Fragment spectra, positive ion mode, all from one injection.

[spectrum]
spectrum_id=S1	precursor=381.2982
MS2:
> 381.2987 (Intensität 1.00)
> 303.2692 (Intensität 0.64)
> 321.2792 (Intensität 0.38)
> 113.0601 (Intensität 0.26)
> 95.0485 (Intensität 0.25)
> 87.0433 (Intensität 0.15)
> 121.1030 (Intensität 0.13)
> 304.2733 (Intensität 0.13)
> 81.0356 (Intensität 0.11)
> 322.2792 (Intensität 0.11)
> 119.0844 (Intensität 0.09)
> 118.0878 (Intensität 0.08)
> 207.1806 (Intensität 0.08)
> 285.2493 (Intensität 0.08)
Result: Tentative composition C23H41O4+. A better scan would help confirm this. Observed at 7.5 min.
Ranked candidates for C23H40O4 [M+H]+: isopersin, CCCCCC=CCC=CCCCCCCCC(=O)CC(CO)OC(C)=O 4%; CC(=O)OC1CCCC2(C)C(C(C)CCC3OC(C)(C)OC3(C)C)CCC12 4%; COC(=O)C1(C)CCCC2(C)C3CCC(C(C)C)C(CO)C3C(CO)CC12 4%; not listed 88%
Peak assignments: 381.2987: C23H41O4+ precursor; 321.2792: C21H37O2+; 303.2692: C21H35O+; 113.0601: C6H9O2+; 95.0485: C6H7O+; 87.0433: C4H7O2+

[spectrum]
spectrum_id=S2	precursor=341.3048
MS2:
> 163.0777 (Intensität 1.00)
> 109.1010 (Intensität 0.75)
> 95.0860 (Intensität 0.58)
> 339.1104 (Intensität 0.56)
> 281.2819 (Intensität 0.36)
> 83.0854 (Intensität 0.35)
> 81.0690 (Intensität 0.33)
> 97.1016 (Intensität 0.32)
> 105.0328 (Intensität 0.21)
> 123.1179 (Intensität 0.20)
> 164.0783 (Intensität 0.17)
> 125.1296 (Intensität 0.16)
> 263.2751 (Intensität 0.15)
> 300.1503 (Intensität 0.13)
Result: The ion is C21H41O3+. A better scan would help confirm this. Observed at 7.5 min.

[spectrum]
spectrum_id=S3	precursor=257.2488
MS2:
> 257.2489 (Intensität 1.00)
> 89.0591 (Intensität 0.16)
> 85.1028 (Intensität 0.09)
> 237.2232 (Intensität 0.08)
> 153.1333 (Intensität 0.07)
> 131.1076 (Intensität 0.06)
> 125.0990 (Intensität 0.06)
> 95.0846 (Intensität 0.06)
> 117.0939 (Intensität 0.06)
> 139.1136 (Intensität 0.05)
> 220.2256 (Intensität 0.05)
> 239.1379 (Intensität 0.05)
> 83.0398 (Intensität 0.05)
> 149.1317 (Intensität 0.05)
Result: Tentative composition C16H33O2+. Observed at 7.5 min.

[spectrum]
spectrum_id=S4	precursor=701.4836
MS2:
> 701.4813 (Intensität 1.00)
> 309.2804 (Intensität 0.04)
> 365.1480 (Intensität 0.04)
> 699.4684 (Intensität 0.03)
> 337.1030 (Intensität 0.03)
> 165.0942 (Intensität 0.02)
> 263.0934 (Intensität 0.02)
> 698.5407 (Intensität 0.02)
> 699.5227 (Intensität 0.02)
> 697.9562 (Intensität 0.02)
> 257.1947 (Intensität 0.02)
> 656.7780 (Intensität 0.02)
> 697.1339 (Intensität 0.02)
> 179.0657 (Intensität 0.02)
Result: Tentative composition C36H70NaO11+. A better scan would help confirm this. Observed at 7.6 min.

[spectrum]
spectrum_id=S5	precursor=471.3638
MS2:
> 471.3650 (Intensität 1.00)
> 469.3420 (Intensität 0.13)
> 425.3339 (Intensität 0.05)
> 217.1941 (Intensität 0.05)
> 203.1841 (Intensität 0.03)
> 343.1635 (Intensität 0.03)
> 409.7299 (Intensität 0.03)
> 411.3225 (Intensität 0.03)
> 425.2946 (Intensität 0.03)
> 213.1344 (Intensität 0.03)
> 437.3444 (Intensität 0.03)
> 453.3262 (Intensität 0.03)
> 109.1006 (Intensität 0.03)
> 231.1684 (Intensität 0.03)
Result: By mass alone: 109.1006 C8H13+. Observed at 7.6 min.

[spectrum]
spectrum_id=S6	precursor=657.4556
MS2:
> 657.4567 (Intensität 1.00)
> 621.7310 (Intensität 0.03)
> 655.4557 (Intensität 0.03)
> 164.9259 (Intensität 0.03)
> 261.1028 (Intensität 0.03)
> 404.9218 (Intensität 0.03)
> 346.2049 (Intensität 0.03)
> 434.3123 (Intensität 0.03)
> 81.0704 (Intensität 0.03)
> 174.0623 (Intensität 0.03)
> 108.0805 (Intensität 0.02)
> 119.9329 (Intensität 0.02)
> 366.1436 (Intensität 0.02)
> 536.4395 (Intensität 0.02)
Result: Tentative composition C34H66NaO10+. Another ion of the same compound would help confirm this. Observed at 7.6 min.

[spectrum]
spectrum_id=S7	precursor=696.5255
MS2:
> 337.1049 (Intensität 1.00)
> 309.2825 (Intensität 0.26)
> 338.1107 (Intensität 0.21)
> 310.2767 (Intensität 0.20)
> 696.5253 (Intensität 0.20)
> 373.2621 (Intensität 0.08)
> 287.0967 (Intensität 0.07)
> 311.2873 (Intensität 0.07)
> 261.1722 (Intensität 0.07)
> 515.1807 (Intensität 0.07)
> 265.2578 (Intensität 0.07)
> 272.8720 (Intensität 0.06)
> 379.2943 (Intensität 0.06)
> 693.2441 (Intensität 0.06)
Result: Tentative composition C36H74NO11+. A better scan would help confirm this. Observed at 7.6 min.

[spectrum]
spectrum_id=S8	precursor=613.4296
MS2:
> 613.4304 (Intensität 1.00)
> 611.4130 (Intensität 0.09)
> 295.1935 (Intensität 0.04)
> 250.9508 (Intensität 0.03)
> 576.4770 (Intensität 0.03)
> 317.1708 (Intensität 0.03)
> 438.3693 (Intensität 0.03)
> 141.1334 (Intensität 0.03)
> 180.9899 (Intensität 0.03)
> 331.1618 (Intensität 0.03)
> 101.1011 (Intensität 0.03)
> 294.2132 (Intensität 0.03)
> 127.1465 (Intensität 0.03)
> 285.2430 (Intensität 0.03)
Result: Tentative composition C32H62NaO9+. Another ion of the same compound would help confirm this. Observed at 7.6 min.

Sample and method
Organism or sample type: Homo sapiens
Instrument: maXis
Study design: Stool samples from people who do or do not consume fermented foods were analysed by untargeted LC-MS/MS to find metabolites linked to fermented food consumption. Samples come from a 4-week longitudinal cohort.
Sample: material: feces
Data set: Danone fermentation study
Keywords: fecal, fermentation, fermented foods
